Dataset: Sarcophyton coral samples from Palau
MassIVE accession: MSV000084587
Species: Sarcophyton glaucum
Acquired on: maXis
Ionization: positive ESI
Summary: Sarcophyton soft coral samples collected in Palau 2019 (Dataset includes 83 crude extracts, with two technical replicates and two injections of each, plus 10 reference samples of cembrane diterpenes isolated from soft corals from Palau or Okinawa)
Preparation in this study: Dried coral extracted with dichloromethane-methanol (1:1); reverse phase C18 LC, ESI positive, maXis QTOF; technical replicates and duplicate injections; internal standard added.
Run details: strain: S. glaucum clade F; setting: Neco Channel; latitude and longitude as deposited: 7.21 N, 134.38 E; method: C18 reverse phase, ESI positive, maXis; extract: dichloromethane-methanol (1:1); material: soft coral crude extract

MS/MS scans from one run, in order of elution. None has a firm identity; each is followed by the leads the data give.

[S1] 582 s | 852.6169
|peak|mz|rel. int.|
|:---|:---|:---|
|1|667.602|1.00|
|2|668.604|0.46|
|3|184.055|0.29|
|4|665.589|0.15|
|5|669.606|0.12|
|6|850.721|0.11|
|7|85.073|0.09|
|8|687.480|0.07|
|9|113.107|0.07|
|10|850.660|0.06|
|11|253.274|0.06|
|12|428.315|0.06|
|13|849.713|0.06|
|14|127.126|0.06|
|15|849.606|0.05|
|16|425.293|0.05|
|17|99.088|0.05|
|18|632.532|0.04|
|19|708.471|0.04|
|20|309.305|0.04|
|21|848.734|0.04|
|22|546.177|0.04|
Tentative composition C48H87NO9P+.
Annotated peaks: m/z 428.315 C27H42NO3+; m/z 665.589 C45H77O3+; m/z 667.602 C45H79O3+

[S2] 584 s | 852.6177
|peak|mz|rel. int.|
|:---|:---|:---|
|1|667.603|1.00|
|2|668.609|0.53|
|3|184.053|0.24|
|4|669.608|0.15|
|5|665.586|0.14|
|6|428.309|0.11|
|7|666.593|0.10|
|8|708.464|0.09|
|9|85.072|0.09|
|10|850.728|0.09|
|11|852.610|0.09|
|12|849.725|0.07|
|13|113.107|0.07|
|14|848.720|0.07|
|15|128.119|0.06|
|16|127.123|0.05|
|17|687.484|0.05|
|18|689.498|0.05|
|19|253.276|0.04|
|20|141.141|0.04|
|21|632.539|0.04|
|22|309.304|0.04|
Tentative composition C48H87NO9P+.
Annotated peaks: m/z 666.593 C41H81NO3P+; m/z 667.603 C45H79O3+; m/z 668.609 C41H83NO3P+; m/z 852.610 C48H87NO9P+ precursor

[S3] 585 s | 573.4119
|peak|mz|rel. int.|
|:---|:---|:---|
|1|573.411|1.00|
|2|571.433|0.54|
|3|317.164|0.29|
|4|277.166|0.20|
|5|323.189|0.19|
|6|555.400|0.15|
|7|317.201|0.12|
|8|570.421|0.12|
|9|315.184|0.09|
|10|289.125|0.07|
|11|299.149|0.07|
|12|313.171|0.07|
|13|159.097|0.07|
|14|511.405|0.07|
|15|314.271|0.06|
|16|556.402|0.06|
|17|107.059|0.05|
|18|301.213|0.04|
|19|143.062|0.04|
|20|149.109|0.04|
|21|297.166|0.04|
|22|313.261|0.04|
Neutral losses: H2O to 555.400. No formula scored well. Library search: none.

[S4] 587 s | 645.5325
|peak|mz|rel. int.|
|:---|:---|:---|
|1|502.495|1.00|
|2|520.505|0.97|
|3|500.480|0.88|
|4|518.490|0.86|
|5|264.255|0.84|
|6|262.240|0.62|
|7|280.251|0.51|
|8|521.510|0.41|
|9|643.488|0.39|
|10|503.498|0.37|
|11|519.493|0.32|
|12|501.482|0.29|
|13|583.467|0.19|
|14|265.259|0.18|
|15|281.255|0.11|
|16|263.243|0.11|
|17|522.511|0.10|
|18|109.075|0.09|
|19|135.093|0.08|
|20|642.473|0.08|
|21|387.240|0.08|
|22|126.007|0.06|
No formula scored well. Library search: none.

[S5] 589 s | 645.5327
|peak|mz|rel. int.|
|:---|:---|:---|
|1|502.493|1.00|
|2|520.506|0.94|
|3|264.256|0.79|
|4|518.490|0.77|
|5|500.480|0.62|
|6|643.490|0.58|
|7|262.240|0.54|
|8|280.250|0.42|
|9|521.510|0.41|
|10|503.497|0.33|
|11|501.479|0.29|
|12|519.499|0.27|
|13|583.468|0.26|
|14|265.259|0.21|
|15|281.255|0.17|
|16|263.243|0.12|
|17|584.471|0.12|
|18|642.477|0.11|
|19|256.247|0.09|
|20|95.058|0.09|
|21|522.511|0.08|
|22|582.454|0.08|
Formula candidates: C38H69N4O4+, score 0.18. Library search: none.

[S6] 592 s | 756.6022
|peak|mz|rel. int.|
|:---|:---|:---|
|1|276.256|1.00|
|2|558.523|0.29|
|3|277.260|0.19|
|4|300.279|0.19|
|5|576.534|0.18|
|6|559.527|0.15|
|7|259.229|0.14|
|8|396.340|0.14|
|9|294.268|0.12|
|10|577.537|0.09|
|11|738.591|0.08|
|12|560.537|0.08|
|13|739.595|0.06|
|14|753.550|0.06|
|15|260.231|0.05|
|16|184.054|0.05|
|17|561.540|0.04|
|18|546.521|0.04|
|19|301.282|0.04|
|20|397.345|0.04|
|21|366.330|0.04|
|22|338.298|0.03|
Tentative composition C43H82NO9+. A better scan would help confirm this. Much of the strong signal is not assigned to this ion.

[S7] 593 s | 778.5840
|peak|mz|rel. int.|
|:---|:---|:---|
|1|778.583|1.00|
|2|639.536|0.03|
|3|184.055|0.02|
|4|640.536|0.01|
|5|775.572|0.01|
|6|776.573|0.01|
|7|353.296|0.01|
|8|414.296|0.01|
Tentative composition C43H81NNaO9+. This ion alone may not settle the call.

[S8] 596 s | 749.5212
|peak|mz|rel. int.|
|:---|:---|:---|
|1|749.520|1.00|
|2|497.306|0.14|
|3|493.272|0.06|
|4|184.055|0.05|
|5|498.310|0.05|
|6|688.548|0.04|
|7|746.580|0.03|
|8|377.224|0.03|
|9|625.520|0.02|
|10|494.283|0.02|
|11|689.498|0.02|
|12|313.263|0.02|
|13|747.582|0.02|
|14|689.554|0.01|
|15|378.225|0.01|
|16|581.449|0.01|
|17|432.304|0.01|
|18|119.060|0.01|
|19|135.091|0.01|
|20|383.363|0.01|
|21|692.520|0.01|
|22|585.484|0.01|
Neutral losses: C2H4O2 to 689.498. Fragments with one fitting formula: 135.091 C8H11N2+, 119.060 C7H7N2+. No formula scored well. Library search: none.

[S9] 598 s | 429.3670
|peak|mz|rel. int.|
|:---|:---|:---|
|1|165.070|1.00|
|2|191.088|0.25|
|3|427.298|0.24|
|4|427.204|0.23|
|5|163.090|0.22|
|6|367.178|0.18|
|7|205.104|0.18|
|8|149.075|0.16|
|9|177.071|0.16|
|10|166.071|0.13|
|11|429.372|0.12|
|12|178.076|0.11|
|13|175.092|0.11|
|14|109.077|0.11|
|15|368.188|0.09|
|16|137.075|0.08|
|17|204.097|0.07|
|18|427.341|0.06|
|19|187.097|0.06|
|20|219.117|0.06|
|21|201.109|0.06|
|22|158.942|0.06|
Fragments with one fitting formula: 165.070 C13H9+, 109.077 C6H9N2+. Formula candidates: C20H45N8O2+, score 0.10. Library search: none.

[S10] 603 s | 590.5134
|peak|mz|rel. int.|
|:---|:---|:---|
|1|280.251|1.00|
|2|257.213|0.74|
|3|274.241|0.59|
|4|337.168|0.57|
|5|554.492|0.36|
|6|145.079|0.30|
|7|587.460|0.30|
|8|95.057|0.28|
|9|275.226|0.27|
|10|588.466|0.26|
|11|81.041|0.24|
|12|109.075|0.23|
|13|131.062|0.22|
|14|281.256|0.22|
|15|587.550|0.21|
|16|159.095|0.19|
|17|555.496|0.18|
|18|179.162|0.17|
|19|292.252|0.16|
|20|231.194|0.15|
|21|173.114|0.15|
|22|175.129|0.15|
Neutral losses: 2 H2O to 554.492. No formula scored well. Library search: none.

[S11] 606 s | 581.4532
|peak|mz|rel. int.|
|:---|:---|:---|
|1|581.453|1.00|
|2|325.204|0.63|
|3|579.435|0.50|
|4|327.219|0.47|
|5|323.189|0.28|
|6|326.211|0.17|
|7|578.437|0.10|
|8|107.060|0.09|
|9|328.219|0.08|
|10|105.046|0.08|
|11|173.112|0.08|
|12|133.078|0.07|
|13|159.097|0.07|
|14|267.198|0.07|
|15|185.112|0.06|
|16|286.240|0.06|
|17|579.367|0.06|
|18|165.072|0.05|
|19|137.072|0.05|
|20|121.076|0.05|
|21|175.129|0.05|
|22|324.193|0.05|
Fragments with one fitting formula: 137.072 C7H9N2O+, 121.076 C7H9N2+. No formula scored well. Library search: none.

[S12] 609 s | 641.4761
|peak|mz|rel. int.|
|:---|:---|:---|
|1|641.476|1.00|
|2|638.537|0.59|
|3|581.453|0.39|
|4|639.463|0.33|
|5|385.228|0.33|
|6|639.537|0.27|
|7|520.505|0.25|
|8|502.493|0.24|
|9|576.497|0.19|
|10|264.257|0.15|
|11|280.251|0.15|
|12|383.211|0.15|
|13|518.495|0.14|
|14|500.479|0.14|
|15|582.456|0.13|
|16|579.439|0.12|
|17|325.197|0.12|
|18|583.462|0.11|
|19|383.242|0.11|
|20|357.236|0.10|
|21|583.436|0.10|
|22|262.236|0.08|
Tentative composition C38H66NaO6+. Much of the strong signal is not assigned to this ion.

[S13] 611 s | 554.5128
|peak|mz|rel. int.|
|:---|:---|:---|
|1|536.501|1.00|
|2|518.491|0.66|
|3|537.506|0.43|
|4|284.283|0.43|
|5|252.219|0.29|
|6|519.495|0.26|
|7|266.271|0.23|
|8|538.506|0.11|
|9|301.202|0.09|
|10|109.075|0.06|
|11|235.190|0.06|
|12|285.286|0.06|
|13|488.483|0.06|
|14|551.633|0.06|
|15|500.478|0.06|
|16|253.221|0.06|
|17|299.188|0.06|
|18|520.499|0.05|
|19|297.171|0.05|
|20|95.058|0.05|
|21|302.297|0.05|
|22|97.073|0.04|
Neutral losses: H2O to 536.501, 2 H2O to 518.491. No formula scored well. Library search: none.

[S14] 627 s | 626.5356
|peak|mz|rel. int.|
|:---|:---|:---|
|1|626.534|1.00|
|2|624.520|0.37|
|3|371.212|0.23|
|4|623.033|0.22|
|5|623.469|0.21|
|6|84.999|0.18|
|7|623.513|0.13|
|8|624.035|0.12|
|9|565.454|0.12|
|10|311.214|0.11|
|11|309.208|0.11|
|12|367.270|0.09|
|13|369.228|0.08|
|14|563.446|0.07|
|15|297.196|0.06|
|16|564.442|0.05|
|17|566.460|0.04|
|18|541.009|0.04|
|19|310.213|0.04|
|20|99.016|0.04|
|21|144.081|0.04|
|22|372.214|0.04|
Fragments with one fitting formula: 144.081 C10H10N+. No formula scored well. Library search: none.

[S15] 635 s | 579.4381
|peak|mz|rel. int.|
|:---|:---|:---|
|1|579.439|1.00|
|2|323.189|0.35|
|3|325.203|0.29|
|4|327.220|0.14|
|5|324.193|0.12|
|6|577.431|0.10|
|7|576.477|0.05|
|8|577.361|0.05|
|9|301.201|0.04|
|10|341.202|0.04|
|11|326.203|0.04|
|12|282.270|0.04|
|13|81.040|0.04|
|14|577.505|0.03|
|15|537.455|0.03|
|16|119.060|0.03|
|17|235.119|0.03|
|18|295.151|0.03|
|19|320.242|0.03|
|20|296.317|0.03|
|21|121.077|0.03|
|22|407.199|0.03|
Fragments with one fitting formula: 121.077 C7H9N2+, 119.060 C7H7N2+. No formula scored well. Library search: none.

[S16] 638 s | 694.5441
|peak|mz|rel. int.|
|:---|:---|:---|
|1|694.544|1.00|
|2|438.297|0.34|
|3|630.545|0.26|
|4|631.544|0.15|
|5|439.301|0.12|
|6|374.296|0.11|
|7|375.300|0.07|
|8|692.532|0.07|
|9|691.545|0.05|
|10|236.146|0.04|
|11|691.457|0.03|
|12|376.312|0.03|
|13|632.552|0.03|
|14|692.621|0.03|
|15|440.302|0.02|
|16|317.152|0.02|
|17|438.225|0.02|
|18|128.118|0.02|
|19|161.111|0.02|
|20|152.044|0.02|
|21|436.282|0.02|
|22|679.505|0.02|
Reads as inorganic or metal-containing ion. A better scan would help confirm this.

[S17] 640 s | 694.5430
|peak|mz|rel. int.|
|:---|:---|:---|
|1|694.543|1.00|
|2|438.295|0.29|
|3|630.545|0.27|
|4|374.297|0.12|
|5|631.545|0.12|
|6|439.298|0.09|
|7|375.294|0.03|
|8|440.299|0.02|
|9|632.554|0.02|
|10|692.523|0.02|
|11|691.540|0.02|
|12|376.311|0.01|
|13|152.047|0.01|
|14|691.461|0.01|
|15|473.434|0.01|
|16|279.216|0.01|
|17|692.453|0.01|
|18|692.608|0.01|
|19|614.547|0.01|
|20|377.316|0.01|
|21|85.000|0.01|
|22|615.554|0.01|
Reads as inorganic or metal-containing ion. A better scan would help confirm this.

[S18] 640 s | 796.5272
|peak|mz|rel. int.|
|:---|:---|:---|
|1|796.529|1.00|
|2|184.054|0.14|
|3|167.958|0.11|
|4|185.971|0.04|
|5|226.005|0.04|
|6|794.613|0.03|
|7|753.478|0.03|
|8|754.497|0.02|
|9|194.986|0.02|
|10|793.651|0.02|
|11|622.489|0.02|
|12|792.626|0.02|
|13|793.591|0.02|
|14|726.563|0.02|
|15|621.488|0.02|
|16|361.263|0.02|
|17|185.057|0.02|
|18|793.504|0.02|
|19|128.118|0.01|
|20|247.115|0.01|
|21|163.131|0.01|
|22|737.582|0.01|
Tentative composition C45H76NNaO7P+. This ion alone may not settle the call.

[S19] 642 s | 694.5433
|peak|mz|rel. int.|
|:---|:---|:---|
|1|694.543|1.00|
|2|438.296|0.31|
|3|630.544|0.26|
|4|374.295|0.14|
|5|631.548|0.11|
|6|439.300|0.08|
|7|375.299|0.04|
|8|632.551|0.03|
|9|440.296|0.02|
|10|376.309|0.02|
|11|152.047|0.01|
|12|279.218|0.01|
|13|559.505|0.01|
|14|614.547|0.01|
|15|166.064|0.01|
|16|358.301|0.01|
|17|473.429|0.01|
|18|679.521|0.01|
Reads as inorganic or metal-containing ion. A better scan would help confirm this.

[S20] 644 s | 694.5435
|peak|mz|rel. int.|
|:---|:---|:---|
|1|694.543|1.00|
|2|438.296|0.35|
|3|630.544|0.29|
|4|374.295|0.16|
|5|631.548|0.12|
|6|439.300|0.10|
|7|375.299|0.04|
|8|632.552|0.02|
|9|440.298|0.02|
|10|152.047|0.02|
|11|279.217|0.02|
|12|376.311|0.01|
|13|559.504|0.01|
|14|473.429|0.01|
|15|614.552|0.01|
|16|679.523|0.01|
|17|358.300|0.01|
Reads as inorganic or metal-containing ion. A better scan would help confirm this.

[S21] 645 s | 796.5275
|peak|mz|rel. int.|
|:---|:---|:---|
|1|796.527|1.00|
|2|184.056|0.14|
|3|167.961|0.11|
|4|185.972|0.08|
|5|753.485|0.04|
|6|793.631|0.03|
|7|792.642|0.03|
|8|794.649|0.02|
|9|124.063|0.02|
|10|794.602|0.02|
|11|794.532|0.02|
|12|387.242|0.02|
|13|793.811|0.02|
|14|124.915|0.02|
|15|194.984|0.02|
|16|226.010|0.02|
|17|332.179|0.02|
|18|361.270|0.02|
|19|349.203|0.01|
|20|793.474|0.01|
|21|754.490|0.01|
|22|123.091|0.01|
Tentative composition C45H76NNaO7P+. This ion alone may not settle the call.

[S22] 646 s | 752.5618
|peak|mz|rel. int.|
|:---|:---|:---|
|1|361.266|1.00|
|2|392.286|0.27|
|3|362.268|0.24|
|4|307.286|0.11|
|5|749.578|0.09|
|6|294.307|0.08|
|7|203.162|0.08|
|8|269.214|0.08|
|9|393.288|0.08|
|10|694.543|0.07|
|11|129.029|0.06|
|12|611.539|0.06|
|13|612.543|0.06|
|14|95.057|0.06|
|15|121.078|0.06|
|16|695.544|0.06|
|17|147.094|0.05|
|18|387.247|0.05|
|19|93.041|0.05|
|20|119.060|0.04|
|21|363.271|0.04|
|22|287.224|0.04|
No formula scored well. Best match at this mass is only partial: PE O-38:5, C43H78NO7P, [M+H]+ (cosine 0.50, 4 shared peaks).
